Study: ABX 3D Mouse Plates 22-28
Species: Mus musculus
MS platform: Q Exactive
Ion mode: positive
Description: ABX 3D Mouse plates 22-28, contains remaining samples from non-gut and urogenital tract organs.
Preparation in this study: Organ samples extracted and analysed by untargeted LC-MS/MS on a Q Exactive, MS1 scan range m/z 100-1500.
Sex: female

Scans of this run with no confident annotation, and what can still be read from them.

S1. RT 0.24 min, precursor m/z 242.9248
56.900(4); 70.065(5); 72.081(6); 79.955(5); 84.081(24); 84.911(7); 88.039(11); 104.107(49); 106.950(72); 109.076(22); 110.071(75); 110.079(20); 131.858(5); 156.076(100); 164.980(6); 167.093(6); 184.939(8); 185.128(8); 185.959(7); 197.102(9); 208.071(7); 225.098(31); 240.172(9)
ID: Likely inorganic or metal-containing ion. This scan alone may not settle the call. Estimated probability 0.78.

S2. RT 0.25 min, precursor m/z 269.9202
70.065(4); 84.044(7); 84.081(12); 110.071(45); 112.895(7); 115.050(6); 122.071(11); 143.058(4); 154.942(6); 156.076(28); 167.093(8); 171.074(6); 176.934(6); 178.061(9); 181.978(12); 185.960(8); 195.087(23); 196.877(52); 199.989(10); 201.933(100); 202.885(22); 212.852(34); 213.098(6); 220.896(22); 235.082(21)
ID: Likely inorganic or metal-containing ion. This scan alone may not settle the call. Estimated probability 0.78.

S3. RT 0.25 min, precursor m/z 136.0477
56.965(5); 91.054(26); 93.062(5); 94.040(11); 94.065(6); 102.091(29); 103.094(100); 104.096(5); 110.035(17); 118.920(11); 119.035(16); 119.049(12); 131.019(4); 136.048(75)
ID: By mass alone: 94.040 C4H4N3+. No confident formula. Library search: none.
